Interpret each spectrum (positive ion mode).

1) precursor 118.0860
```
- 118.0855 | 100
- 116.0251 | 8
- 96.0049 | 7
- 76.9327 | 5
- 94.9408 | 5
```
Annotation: Ion formula C5H12NO2+; adduct and structure open. Eluted at 10.5 min.

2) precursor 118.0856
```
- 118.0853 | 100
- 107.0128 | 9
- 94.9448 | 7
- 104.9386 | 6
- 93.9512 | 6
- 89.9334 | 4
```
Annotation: Tentative composition C5H12NO2+. Eluted at 11.2 min.

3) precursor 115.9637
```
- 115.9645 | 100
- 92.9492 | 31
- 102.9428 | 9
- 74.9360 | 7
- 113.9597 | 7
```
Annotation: Reads as nickel adduct ion (NiC2H4NO+). Eluted at 10.7 min.

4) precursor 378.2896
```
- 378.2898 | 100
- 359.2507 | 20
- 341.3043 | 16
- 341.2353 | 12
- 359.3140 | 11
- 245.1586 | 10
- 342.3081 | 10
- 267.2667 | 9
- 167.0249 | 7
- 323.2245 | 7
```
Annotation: Unknown. Eluted at 10.4 min.

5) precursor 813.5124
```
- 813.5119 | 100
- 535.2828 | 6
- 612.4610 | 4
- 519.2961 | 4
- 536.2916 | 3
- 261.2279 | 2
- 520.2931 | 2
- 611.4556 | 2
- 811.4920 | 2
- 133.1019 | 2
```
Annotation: By mass alone: 133.1019 C10H13+. Eluted at 10.5 min.

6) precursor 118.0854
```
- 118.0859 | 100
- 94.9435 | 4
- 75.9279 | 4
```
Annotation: Tentative composition C5H12NO2+. This scan alone may not settle the call. Eluted at 10.6 min.

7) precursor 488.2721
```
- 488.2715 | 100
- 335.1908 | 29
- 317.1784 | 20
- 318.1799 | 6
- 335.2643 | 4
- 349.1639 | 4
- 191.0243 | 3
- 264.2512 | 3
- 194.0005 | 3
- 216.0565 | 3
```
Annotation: No annotation. Eluted at 11.2 min.

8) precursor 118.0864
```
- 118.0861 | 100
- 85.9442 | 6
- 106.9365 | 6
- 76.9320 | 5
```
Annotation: Ion formula C5H12NO2+; adduct and structure open. Eluted at 11.4 min.

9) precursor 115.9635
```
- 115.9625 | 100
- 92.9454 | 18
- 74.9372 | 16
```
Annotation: Reads as inorganic or metal-containing ion. This scan alone may not settle the call. Eluted at 10.7 min.

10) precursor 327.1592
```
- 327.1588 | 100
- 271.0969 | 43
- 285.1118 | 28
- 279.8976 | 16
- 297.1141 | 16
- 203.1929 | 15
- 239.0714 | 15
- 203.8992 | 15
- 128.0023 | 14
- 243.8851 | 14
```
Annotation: Tentative composition C20H23O4+. Eluted at 11.3 min.

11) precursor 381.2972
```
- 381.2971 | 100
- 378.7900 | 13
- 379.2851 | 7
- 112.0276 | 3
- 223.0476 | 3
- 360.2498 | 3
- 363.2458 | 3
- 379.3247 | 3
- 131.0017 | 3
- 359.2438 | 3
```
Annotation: Ion formula C21H42NaO4+; adduct and structure open. Another ion of the same compound would help confirm this. Eluted at 10.4 min.

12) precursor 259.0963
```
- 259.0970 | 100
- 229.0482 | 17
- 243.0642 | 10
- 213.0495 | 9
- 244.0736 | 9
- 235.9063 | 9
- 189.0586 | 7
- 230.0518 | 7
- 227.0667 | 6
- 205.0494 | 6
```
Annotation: Ion formula C15H15O4+; adduct and structure open. Eluted at 10.9 min.

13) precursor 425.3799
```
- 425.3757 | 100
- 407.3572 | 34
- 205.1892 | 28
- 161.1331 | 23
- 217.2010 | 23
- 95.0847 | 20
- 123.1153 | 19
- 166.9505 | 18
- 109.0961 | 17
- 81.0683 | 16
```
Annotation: Ion formula C30H49O+; adduct and structure open. This scan alone may not settle the call. Some main peaks are unassigned, so the spectrum may be mixed. Eluted at 10.9 min.

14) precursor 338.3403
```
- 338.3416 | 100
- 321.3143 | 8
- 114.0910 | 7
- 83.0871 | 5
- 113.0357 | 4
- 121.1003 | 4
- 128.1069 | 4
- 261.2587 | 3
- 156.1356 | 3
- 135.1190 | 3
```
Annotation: Likely the lipid FA 22:1 amide (C22H43NO, [M+H]+). Eluted at 11.3 min.

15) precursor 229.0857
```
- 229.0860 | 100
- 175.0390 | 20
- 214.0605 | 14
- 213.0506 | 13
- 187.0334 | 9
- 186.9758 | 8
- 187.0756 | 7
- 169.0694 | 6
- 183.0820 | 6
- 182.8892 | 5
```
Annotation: Likely formula C14H12O3 ([M+H]+, ion C14H13O3+). Eluted at 10.9 min.

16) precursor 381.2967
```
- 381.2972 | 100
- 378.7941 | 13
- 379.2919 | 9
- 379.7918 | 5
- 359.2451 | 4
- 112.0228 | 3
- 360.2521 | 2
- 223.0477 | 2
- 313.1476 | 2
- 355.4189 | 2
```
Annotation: Ion formula C21H42NaO4+; adduct and structure open. Another ion of the same compound would help confirm this. Eluted at 10.4 min.

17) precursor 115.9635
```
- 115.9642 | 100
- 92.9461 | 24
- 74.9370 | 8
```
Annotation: Reads as inorganic or metal-containing ion. This scan alone may not settle the call. Eluted at 10.7 min.

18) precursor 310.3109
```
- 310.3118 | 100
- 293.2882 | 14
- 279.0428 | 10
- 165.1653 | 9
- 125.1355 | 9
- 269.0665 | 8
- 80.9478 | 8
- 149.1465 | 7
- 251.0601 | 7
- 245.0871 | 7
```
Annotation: Tentative composition C20H40NO+. This scan alone may not settle the call. Eluted at 10.4 min.

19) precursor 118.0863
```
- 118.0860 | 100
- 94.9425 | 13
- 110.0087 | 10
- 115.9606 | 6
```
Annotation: Tentative composition C5H12NO2+. Eluted at 10.7 min.

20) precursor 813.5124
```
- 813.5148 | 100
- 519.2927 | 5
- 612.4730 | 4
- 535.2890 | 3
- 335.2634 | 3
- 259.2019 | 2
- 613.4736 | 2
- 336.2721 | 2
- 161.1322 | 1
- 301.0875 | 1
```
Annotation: By mass alone: 161.1322 C12H17+. Eluted at 10.5 min.

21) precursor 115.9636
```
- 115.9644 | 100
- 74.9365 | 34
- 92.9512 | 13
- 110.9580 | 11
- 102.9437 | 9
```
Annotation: Reads as inorganic or metal-containing ion. Eluted at 10.9 min.

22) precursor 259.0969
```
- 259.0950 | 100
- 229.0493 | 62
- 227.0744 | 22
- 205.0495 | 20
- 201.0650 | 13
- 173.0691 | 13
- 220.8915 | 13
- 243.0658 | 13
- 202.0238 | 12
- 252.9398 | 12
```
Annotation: Ion formula C15H15O4+; adduct and structure open. Eluted at 10.9 min.

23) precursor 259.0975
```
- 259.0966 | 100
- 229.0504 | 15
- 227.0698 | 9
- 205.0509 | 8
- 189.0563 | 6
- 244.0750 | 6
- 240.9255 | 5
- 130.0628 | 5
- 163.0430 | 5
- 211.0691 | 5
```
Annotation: Tentative composition C15H15O4+. Eluted at 11.4 min.

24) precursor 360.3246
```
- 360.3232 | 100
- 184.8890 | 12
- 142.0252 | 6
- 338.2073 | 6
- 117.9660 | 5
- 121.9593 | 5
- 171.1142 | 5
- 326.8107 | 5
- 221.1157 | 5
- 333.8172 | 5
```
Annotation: Ion formula C22H43NNaO+; adduct and structure open. Another ion of the same compound would help confirm this. Eluted at 11.4 min.

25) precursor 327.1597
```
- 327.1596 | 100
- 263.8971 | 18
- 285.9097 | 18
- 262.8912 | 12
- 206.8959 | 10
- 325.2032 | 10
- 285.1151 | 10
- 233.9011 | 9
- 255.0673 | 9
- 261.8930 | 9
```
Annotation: Tentative composition C20H23O4+. This scan alone may not settle the call. Eluted at 10.7 min.

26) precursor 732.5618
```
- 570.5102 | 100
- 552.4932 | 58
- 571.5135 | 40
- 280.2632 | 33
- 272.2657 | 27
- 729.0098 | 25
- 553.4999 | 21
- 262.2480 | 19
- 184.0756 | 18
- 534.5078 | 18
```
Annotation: A weak lead: HexCer 34:1;O4, C40H77NO10, [M+H]+. Eluted at 11.3 min.
Assigned peaks: 184.0756 C12H10NO+; 280.2632 C18H34NO+; 552.4932 C34H66NO4+; 553.4999 C38H65O2+; 570.5102 C34H68NO5+

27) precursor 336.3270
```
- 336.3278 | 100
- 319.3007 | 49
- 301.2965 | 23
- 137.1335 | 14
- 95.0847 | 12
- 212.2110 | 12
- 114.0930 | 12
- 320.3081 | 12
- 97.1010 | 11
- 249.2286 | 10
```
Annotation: Tentative composition C22H42NO+. Eluted at 10.7 min.

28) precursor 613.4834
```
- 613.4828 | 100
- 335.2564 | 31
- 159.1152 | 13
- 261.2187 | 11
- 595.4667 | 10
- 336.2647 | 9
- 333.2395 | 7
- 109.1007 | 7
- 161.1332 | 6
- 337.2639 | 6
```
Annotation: Likely formula C39H64O5 ([M+H]+, ion C39H65O5+). Likely class: Glycerolipids. Eluted at 11.2 min.
Assigned peaks: 109.1007 C8H13+; 159.1152 C12H15+; 161.1332 C12H17+; 261.2187 C18H29O+; 333.2395 C21H33O3+; 335.2564 C21H35O3+; 595.4667 C39H63O4+ (loss of H2O); 613.4828 C39H65O5+ precursor

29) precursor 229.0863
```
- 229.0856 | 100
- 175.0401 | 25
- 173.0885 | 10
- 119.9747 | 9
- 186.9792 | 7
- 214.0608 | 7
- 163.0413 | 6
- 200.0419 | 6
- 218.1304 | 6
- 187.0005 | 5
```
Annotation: Ion formula C14H13O3+; adduct and structure open. Eluted at 11.4 min.

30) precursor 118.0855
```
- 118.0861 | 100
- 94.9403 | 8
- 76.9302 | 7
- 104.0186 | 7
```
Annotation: Ion formula C5H12NO2+; adduct and structure open. This scan alone may not settle the call. Eluted at 11.4 min.

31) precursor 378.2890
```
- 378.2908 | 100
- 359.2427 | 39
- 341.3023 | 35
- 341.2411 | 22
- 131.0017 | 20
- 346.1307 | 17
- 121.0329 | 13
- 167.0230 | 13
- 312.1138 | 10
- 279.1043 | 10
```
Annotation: Not annotated. Eluted at 10.4 min.

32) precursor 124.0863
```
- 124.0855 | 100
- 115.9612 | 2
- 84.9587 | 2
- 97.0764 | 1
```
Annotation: Tentative composition C6H10N3+. Eluted at 10.5 min.

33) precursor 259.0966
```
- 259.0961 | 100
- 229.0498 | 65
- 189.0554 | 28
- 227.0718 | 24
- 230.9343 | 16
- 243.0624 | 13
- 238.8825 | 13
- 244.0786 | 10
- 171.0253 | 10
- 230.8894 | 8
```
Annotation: Tentative composition C15H15O4+. Eluted at 11.4 min.

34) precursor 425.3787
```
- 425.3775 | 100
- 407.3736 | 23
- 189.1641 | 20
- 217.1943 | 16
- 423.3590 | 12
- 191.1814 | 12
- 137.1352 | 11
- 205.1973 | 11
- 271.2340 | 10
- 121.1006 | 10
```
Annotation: Ion formula C30H49O+; adduct and structure open. Eluted at 10.9 min.

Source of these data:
Sample origin: Citrus sinensis
Acquired on: maXis 4G
Preparation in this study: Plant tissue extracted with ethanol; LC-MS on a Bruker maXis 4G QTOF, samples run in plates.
This injection: material: Leaf; strain: Valencia; genotype: rootstock: Swingle; health: Sick; hlb disease rating: 5
Project: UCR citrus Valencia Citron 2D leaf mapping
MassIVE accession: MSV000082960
